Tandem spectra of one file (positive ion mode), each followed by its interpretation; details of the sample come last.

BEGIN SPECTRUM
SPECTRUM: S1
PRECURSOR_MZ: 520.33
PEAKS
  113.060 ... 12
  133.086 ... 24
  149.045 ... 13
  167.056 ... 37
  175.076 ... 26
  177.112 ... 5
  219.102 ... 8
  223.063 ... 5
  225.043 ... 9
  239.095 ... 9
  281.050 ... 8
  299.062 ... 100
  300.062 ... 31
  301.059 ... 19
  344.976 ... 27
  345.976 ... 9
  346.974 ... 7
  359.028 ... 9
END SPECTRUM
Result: Likely siloxane background ion. tR 597 s.

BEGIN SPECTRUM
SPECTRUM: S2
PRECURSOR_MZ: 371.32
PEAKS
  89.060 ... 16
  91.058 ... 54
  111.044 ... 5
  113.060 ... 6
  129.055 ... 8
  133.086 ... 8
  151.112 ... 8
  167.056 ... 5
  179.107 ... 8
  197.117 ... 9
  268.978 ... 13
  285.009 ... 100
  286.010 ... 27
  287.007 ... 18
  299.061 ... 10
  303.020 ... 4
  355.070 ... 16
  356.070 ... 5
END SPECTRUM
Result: Likely siloxane background ion. tR 597 s.

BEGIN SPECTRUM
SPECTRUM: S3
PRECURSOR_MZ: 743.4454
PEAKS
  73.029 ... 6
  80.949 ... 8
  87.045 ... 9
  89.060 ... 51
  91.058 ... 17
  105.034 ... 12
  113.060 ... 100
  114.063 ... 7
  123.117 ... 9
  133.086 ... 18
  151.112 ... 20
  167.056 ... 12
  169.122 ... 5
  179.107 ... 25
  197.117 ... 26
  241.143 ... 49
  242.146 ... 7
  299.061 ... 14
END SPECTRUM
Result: Small ions: 123.117 C9H15+, 113.060 C6H9O2+, 89.060 C4H9O2+, 87.045 C4H7O2+, 73.029 C3H5O2+. Commonly read as 89.060 (polyethylene glycol unit), though other structures fit. tR 598 s.

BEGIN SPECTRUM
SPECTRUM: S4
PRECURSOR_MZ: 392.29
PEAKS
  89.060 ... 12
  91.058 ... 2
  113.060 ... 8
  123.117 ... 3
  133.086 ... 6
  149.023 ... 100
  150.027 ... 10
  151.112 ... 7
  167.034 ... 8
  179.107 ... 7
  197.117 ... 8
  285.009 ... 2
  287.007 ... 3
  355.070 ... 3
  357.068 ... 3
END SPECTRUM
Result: Small ions: 113.060 C6H9O2+, 89.060 C4H9O2+. tR 598 s.

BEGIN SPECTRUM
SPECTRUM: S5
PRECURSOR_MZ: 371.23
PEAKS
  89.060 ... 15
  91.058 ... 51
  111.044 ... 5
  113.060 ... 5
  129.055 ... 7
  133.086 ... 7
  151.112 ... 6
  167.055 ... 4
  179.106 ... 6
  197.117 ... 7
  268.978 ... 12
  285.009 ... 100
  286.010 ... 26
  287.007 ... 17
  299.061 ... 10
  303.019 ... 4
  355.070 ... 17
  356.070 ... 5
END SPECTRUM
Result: Likely siloxane background ion. tR 598 s.

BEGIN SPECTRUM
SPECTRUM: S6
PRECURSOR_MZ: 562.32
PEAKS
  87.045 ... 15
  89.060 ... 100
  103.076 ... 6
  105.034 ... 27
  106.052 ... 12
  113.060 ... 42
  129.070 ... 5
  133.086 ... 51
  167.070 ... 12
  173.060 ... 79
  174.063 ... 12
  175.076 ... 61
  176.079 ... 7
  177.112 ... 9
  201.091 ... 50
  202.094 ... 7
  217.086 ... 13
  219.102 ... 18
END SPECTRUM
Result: Small ions: 129.070 C10H9+, 113.060 C6H9O2+, 103.076 C5H11O2+, 89.060 C4H9O2+, 87.045 C4H7O2+. Commonly read as 89.060 (polyethylene glycol unit), though other structures fit. tR 599 s.

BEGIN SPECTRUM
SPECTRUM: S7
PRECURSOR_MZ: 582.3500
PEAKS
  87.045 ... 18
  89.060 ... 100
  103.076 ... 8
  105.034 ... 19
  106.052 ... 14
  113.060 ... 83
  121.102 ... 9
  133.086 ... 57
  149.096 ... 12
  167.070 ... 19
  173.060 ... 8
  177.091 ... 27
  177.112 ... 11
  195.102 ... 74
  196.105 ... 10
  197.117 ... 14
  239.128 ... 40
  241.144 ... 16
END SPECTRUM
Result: Small ions: 121.102 C9H13+, 113.060 C6H9O2+, 103.076 C5H11O2+, 89.060 C4H9O2+, 87.045 C4H7O2+. Commonly read as 89.060 (polyethylene glycol unit), though other structures fit. tR 599 s.

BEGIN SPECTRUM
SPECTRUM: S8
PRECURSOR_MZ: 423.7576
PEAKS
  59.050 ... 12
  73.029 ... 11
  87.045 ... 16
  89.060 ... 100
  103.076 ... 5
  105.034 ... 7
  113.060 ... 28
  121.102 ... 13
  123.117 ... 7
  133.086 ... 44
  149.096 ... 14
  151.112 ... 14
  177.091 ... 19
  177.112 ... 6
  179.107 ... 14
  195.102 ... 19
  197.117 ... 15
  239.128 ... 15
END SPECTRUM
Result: Small ions: 123.117 C9H15+, 121.102 C9H13+, 113.060 C6H9O2+, 103.076 C5H11O2+, 89.060 C4H9O2+, 87.045 C4H7O2+, 73.029 C3H5O2+, 59.050 C3H7O+. Commonly read as 89.060 (polyethylene glycol unit), though other structures fit. tR 599 s.

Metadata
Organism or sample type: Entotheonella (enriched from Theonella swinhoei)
Mass spectrometer: Q Exactive
Project: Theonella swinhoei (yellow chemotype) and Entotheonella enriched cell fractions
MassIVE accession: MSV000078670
